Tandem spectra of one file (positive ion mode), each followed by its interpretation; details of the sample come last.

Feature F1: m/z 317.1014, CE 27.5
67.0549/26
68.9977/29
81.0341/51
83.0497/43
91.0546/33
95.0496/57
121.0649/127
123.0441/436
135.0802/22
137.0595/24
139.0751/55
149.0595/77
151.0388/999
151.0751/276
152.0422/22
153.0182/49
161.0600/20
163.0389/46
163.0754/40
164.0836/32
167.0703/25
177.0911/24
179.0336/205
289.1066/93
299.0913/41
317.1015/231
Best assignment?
Tentatively homoferreirin, COc1ccc(C2COc3cc(O)cc(O)c3C2=O)c(OC)c1 or a related isomer (C17H16O6, [M+H]+). Class: Isoflavonoids.
Possible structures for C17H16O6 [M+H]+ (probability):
  homoferreirin, COc1ccc(C2COc3cc(O)cc(O)c3C2=O)c(OC)c1 0.42
  COc1ccc(C2COc3cc(O)cc(O)c3C2=O)cc1OC (in silico) 0.03
  something else 0.55
Peak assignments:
  81.0341: C5H5O+
  83.0497: C5H7O+
  95.0496: C6H7O+
  121.0649: C8H9O+
  123.0441: C7H7O2+
  139.0751: C8H11O2+
  149.0595: C9H9O2+
  151.0388: C8H7O3+
  151.0751: C9H11O2+
  153.0182: C7H5O4+
  163.0389: C9H7O3+
  163.0754: C10H11O2+
  179.0336: C9H7O4+
  289.1066: C16H17O5+ loss of CO
  299.0913: C17H15O5+ loss of H2O
  317.1015: C17H17O6+ precursor

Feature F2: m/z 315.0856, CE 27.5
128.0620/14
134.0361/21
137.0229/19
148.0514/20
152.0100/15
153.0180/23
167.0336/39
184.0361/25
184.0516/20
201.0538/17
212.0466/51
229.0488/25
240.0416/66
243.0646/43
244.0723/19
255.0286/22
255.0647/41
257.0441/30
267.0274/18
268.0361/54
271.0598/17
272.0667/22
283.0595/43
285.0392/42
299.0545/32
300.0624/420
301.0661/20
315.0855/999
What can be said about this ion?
Tentatively 3'-Hydroxy-8-O-methylretusin, COc1ccc(-c2coc3c(OC)c(O)ccc3c2=O)cc1O or a related isomer (C17H14O6, [M+H]+). Class: Isoflavonoids.
Peak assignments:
  137.0229: C7H5O3+
  153.0180: C7H5O4+
  167.0336: C8H7O4+
  201.0538: C12H9O3+
  212.0466: C13H8O3+•
  229.0488: C13H9O4+ loss of C4H6O2
  240.0416: C14H8O4+•
  243.0646: C14H11O4+ loss of C3H4O2
  255.0647: C15H11O4+ loss of C2H4O2
  257.0441: C14H9O5+ loss of C3H6O
  268.0361: C15H8O5+•
  271.0598: C15H11O5+ loss of C2H4O
  283.0595: C16H11O5+ loss of CH4O
  285.0392: C15H9O6+ loss of C2H6
  299.0545: C16H11O6+ loss of CH4
  300.0624: C16H12O6+•
  315.0855: C17H15O6+ precursor

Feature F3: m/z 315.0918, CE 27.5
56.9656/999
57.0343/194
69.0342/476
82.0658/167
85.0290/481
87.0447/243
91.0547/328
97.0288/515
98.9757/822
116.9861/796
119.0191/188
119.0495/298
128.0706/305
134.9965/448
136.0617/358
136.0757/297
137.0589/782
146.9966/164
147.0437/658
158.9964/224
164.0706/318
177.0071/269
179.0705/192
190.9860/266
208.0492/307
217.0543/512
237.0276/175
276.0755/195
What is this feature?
Fragments with one fitting formula: 136.0757 C8H10NO+, 136.0617 C5H6N5+, 128.0706 C6H10NO2+, 97.0288 C5H5O2+, 91.0547 C7H7+.
